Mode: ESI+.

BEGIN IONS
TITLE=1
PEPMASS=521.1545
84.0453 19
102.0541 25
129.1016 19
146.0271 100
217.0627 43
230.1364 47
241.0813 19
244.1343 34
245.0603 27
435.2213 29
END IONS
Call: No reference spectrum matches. No formula scored well. Small ions: 84.0453 C4H6NO+. Possible markers: 84.0453 (glutamate or glutamine fragment). RT 2.1 min.

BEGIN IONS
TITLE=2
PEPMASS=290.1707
84.0425 18
84.0811 35 C5H10N+
86.0953 69
113.0720 26 C5H9N2O+
120.0811 26 C8H10N+
129.1024 96 C6H13N2O+
131.0837 53
132.1022 100 C6H14NO2+
134.0677 18
143.1179 63 C7H15N2O+
END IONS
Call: Likely formula C12H23N3O5 ([M+H]+, ion C12H24N3O5+). (p = 0.74). RT 2.1 min.
Possible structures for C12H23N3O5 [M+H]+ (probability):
Thr-Gly-Ile, CCC(C)C(NC(=O)CNC(=O)C(N)C(C)O)C(=O)O, p=0.07
Thr-Gly-Leu, CC(C)CC(NC(=O)CNC(=O)C(N)C(C)O)C(=O)O, p=0.07
Ser-Ala-Ile, CCC(C)C(NC(=O)C(C)NC(=O)C(N)CO)C(=O)O, p=0.06
Ala-Ser-Ile, CCC(C)C(NC(=O)C(CO)NC(=O)C(C)N)C(=O)O, p=0.05
none of these, p=0.75

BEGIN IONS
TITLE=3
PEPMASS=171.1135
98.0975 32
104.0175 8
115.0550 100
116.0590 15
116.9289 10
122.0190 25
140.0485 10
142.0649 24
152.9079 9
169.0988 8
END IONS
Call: Ion formula C8H15N2O2+; adduct and structure open. A better scan would help confirm this. Some main peaks are unassigned, so the spectrum may be mixed. RT 2.1 min.

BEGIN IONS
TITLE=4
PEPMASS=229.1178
84.0449 19 C4H6NO+
86.0967 100 C5H12N+
116.0707 93 C5H10NO2+
118.0857 7 C5H12NO2+
120.0825 7
135.9435 4
136.0814 5
158.0944 4
163.9387 8
183.1146 14
END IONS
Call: Likely formula C10H16N2O4 ([M+H]+, ion C10H17N2O4+). Class: Carboxylic acids and derivatives. (p = 0.74). RT 2.1 min.

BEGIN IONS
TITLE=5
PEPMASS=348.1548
84.0451 23 C4H6NO+
84.0814 21 C5H10N+
86.0974 24 C5H12N+
116.0712 37 C5H10NO2+
157.0995 100
158.1020 20
173.1283 31 C8H17N2O2+
185.0531 19
201.1227 18 C9H17N2O3+
205.1010 53 C16H13+
END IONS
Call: Likely formula C17H21N3O5 ([M+H]+, ion C17H22N3O5+). A better scan would help confirm this. (p = 0.78). RT 2.1 min.

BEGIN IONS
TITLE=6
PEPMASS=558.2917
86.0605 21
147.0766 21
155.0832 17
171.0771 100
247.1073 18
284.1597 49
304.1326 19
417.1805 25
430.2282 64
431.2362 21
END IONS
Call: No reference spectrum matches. No formula scored well. Small ions: 147.0766 C5H11N2O3+, 86.0605 C4H8NO+. RT 2.1 min.

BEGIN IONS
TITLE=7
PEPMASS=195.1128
84.0817 5 C5H10N+
98.0602 100 C5H8NO+ (C5H7NO lost)
99.0611 5
107.0491 5 C7H7O+ (C3H8N2O lost)
108.0558 6
135.0427 15
136.0465 6
154.0716 4
164.9905 5
195.1115 40 C10H15N2O2+ (precursor)
END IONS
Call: Ion formula C10H15N2O2+; adduct and structure open. A better scan would help confirm this. (p = 0.95). RT 2.2 min.

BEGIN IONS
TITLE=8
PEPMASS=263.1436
84.0444 23 C4H6NO+
84.0815 27 C5H10N+
86.0961 100 C5H12N+
87.1000 10
110.0713 11
130.0879 13
150.0584 18 C5H12NO2S+
157.1342 11 C8H17N2O+
195.0768 37
244.1648 20
END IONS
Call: Tentatively H-Ile-Met-OH, CCC(C)C(N)C(=O)NC(CCSC)C(=O)O or a related isomer (C11H22N2O3S, [M+H]+). Class: Carboxylic acids and derivatives. (p = 0.60). RT 2.2 min.
Possible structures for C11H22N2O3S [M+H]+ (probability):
Leu-met, CSCCC(NC(=O)C(N)CC(C)C)C(=O)O, p=0.17
H-Ile-Met-OH, CCC(C)C(N)C(=O)NC(CCSC)C(=O)O, p=0.06
none of these, p=0.77

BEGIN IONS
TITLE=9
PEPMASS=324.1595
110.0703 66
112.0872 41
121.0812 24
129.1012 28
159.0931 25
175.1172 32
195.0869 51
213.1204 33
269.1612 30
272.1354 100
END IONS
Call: Ion formula probably C20H22NO3+. A better scan would help confirm this. Some main peaks are unassigned, so the spectrum may be mixed. RT 2.2 min.

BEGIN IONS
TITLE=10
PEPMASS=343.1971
84.0814 48 C5H10N+
86.0969 31 C5H12N+
110.0715 63 C5H8N3+
125.0719 48 C6H9N2O+
136.0745 52 C6H8N4+•
173.1280 29 C8H17N2O2+
229.1548 61 C11H21N2O3+
239.1391 88 C12H19N2O3+
267.1343 46 C13H19N2O4+ (C2H8N2O lost)
309.1433 100
END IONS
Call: Likely formula C15H26N4O5 ([M+H]+, ion C15H27N4O5+). (p = 0.91). RT 2.2 min.

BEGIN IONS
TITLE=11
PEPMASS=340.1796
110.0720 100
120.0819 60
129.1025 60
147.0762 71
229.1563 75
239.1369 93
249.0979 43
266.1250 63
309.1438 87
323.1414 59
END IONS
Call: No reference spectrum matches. No formula scored well. Small ions: 129.1025 C6H13N2O+. RT 2.2 min.

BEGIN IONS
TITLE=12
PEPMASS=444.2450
86.0600 11 C4H8NO+
86.0967 47 C5H12N+
129.1039 12
130.0500 25 C5H8NO3+
147.0769 81 C5H11N2O3+
173.1289 38 C8H17N2O2+
227.1020 16 C10H15N2O4+
230.1138 36 C9H16N3O4+
244.1294 100 C10H18N3O4+
245.1332 14
END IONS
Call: Ion formula probably C19H34N5O7+. (p = 0.68). RT 2.2 min.

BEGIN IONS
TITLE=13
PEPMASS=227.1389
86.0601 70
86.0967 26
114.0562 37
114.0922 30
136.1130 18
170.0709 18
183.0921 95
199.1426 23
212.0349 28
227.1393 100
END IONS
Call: Ion formula C11H19N2O3+; adduct and structure open. A better scan would help confirm this. RT 2.5 min.

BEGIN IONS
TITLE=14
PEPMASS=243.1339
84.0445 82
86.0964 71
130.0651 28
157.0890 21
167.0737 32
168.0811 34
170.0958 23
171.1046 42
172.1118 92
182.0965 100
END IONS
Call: Ion formula C11H19N2O4+; adduct and structure open. A better scan would help confirm this. Some main peaks are unassigned, so the spectrum may be mixed. RT 2.5 min.

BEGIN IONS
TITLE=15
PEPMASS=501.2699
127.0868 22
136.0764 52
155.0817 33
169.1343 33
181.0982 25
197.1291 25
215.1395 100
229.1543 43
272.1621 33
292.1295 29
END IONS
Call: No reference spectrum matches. No formula scored well. Small ions: 169.1343 C9H17N2O+, 136.0764 C8H10NO+. Possible markers: 136.0764 (tyrosine immonium). RT 2.7 min.

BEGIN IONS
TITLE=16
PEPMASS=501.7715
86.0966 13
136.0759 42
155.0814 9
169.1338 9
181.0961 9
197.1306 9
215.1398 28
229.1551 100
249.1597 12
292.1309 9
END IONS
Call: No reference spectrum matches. No formula scored well. Small ions: 86.0966 C5H12N+. RT 2.7 min.

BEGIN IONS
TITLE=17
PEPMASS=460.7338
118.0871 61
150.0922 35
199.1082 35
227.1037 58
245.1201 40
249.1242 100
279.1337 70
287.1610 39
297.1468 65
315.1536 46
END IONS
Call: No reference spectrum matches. No formula scored well. Small ions: 150.0922 C9H12NO+, 118.0871 C5H12NO2+. RT 2.7 min.

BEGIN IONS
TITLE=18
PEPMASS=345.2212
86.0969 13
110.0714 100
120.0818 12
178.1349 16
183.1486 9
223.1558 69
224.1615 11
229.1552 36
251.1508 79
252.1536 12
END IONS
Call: Likely magnesium adduct ion: MgC13H34N2O5Na+. (p = 0.51). RT 2.8 min.

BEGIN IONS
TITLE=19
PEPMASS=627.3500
155.0813 27 C7H11N2O2+
217.1351 23 C13H17N2O+
229.1553 100 C11H21N2O3+
230.1577 14
245.1275 25
252.1355 10 C12H18N3O3+
286.1765 41 C13H24N3O4+
383.2297 93 C18H31N4O5+
384.2307 20
627.3516 12 C32H47N6O7+ (precursor)
END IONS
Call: Likely Isoleucine, L-prolyl-phenylalanyl-prolylglycyl-prolyl-, CCC(C)C(NC(=O)C1CCCN1C(=O)CNC(=O)C1CCCN1C(=O)C(Cc1ccccc1)NC(=O)C1CCCN1)C(=O)O or a close isomer (C32H46N6O7, [M+H]+). Class: Polypeptides. (p = 0.70). RT 2.8 min.
Possible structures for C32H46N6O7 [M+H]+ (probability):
Isoleucine, L-prolyl-phenylalanyl-prolylglycyl-prolyl-, CCC(C)C(NC(=O)C1CCCN1C(=O)CNC(=O)C1CCCN1C(=O)C(Cc1ccccc1)NC(=O)C1CCCN1)C(=O)O, p=0.70
CC(C)CC(NC(=O)C1CCCN1C(=O)CNC(=O)C1CCCN1C(=O)C(Cc1ccccc1)NC(=O)C1CCCN1)C(=O)O (in silico), p=0.03
none of these, p=0.27

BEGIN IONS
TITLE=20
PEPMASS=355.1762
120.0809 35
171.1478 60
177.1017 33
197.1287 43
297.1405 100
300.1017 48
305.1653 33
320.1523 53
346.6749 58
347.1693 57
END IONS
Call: Ion formula probably C19H23N4O3+. A better scan would help confirm this. Some main peaks are unassigned, so the spectrum may be mixed. RT 2.9 min.

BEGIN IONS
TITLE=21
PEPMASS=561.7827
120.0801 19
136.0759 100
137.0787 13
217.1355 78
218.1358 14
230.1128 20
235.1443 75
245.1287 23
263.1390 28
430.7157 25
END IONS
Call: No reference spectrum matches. No formula scored well. Small ions: 120.0801 C8H10N+. Possible markers: 120.0801 (phenylalanine immonium). RT 2.9 min.

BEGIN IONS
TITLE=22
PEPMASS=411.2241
84.0441 51 C4H6NO+
86.0969 32 C5H12N+
127.0888 48
155.0799 54
169.1332 100 C9H17N2O+
195.0811 32 C14H11O+
197.1278 36 C10H17N2O2+
213.0883 39 C9H13N2O4+
215.1371 62
367.2356 40 C18H31N4O4+ (CO2 lost)
END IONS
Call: Ion formula probably C19H31N4O6+. A better scan would help confirm this. (p = 0.78). RT 2.9 min.

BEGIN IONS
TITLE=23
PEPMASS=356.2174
84.0450 23 C4H6NO+
86.0959 100 C5H12N+
132.1011 29 C6H14NO2+
149.1028 9
171.1468 10
172.1178 12
197.1301 44
199.1283 10
235.1074 10
283.0946 10
END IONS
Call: Ion formula probably C17H30N3O5+. (p = 0.55). RT 3.0 min.

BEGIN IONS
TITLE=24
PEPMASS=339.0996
86.0965 10 C5H12N+
100.0219 45 C4H6NS+
104.9997 12 C3H5O2S+
115.9667 9
120.0817 15 C8H10N+
146.0274 100 C5H8NO2S+
147.0284 19
200.9995 10
239.1830 11
247.1141 10
END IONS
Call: Ion formula probably C15H19N2O5S+. A better scan would help confirm this. (p = 0.74). RT 3.0 min.

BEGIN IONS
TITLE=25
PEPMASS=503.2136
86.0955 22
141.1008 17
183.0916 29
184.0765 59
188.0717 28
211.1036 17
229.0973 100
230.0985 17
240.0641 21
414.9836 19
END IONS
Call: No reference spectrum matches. No formula scored well. RT 3.0 min.

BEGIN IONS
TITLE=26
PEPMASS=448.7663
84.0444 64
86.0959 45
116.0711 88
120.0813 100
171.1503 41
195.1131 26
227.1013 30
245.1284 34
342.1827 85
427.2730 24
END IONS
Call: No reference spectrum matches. No formula scored well. Small ions: 171.1503 C9H19N2O+, 120.0813 C8H10N+, 116.0711 C5H10NO2+, 86.0959 C5H12N+, 84.0444 C4H6NO+. Possible markers: 120.0813 (phenylalanine immonium), 86.0959 (leucine or isoleucine immonium), 84.0444 (glutamate or glutamine fragment). RT 3.0 min.

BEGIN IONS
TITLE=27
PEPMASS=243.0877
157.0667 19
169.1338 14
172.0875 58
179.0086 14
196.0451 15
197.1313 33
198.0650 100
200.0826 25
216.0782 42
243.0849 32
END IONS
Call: Ion formula C12H11N4O2+; adduct and structure open. RT 3.0 min.

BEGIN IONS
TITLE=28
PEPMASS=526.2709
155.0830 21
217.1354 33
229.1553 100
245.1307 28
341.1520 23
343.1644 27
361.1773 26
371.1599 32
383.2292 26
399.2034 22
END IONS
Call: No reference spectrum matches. No formula scored well. RT 3.0 min.

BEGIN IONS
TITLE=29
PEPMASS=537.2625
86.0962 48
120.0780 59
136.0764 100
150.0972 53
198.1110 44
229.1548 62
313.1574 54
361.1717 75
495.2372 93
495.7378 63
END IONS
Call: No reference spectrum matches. No formula scored well. Small ions: 136.0764 C8H10NO+, 86.0962 C5H12N+. Possible markers: 136.0764 (tyrosine immonium), 86.0962 (leucine or isoleucine immonium). RT 3.0 min.

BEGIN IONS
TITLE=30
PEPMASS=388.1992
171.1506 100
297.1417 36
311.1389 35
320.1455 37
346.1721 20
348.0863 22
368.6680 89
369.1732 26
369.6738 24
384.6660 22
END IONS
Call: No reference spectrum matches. No formula scored well. RT 3.1 min.

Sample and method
Source given for the study: multiple bacteria species
Mass spectrometer: maXis
Preparation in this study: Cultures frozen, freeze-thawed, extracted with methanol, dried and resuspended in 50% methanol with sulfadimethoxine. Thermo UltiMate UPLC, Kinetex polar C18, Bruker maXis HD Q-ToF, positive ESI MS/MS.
Material: bacterial culture
Extract: methanol
Strain: Clostridiales bacterium 4_1_37FAA
Time: 72 h anaerobic incubation
Method: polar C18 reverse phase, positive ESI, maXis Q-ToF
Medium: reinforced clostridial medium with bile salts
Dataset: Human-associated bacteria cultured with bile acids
